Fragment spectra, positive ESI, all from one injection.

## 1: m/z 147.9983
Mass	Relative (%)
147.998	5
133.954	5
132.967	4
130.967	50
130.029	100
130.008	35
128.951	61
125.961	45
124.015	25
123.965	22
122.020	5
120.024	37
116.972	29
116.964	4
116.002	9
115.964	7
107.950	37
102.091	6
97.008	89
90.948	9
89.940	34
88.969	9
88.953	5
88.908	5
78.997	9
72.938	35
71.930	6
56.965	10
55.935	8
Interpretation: Likely inorganic or metal-containing ion. Retention 18 s.

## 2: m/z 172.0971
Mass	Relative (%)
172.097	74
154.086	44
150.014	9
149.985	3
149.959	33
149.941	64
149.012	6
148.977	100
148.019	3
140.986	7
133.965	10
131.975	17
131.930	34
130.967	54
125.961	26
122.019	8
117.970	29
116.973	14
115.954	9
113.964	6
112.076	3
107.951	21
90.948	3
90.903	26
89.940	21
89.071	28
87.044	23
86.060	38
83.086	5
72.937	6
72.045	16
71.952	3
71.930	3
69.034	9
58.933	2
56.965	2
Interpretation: Composition C8H14NO3+; not identified further. Much of the strong signal is not assigned to this ion. Retention 18 s.

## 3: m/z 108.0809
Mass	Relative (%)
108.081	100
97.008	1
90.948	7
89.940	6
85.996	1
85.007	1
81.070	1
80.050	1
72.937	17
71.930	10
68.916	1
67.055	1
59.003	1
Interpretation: Ion formula probably C7H10N+. Possibly formed in the source. Retention 22 s.

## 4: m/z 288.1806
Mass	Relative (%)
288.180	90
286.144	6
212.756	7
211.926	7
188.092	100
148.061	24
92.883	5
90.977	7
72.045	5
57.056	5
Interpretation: Ranked ion formulas (unconfirmed): C14H26NO5+ (54% of fragment height). The first would be C14H25NO5 as [M+H]+. Under C14H26NO5+: assigned ions: 188.092 C8H14NO4+, 148.061 C5H10NO4+, 72.045 C3H6NO+. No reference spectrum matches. Retention 24 s.

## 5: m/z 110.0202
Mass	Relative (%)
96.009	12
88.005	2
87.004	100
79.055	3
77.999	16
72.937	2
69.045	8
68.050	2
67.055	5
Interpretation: Formula: undetermined. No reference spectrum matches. Retention 235 s.

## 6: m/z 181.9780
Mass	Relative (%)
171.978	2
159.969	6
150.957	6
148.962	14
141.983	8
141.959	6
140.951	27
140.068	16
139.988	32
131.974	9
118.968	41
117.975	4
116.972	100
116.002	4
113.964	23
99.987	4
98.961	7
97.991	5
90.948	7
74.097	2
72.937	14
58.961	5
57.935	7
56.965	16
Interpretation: Likely inorganic or metal-containing ion. Retention 302 s.

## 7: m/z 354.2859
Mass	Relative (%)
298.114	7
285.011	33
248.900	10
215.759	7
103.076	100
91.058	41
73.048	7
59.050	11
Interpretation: Ion formula probably C17H40NO6+. The call may need more than this one scan. Retention 344 s.
Assigned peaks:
59.050: C3H7O+
103.076: C5H11O2+
Candidates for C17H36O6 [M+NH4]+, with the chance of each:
CCCCOCCOCCOCOCCOCCOCCCC, p=0.15
not listed, p=0.85

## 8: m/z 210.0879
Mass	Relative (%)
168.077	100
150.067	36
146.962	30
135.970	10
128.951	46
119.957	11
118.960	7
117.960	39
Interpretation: C9H12N3O3+; most likely C9H11N3O3 as [M+H]+. No structure assigned. Retention 648 s.
Assigned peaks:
150.067: C7H8N3O+ loss of C2H4O2
168.077: C7H10N3O2+ loss of C2H2O

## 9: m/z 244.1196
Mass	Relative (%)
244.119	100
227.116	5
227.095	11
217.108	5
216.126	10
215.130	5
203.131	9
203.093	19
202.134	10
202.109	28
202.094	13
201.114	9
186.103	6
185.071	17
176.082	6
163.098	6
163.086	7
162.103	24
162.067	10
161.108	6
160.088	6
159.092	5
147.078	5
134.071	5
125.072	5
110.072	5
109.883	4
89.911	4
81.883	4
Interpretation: Ion formula probably C12H14N5O+. Retention 704 s.
Assigned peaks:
110.072: C5H8N3+ loss of C7H6N2O
125.072: C6H9N2O+ loss of C6H5N3
134.071: C7H8N3+ loss of C5H6N2O
159.092: C10H11N2+ loss of C2H3N3O
160.088: C9H10N3+ loss of C3H4N2O
161.108: C10H13N2+ loss of C2HN3O
162.067: C8H8N3O+ loss of C4H6N2
162.103: C9H12N3+ loss of C3H2N2O
163.086: C9H11N2O+ loss of C3H3N3
163.098: C8H11N4+ loss of C4H3NO
176.082: C9H10N3O+ loss of C3H4N2
185.071: C11H9N2O+ loss of CH5N3
186.103: C11H12N3+ loss of CH2N2O
201.114: C11H13N4+ loss of HNCO
202.109: C10H12N5+ loss of C2H2O
203.093: C10H11N4O+ loss of C2H3N
217.108: C11H13N4O+ loss of HCN
244.119: precursor

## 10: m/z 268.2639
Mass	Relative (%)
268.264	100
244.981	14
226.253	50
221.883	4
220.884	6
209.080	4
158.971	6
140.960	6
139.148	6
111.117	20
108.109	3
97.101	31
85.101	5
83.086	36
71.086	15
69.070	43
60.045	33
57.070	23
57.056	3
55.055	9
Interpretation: C17H34NO+; most likely C17H33NO as [M+H]+. No structure assigned. Retention 713 s.
Assigned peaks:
55.055: C4H7+
57.070: C4H9+
60.045: C2H6NO+
69.070: C5H9+ loss of C12H25NO
71.086: C5H11+ loss of C12H23NO
83.086: C6H11+ loss of C11H23NO
85.101: C6H13+ loss of C11H21NO
97.101: C7H13+ loss of C10H21NO
111.117: C8H15+ loss of C9H19NO
139.148: C10H19+ loss of C7H15NO
226.253: C15H32N+ loss of C2H2O
268.264: precursor
Candidates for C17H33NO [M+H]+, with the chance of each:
N-[(E)-pentadec-2-enyl]acetamide, CCCCCCCCCCCCC=CCNC(C)=O, p=0.26
not listed, p=0.74

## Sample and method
Instrument: Q Exactive
Preparation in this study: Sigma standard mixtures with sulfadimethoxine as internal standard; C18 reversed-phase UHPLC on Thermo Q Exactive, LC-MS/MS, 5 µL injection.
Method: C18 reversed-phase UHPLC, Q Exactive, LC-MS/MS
Run type: standard
Material: Sigma chemical standard mixture
Data set: ONR - Primary - Standards
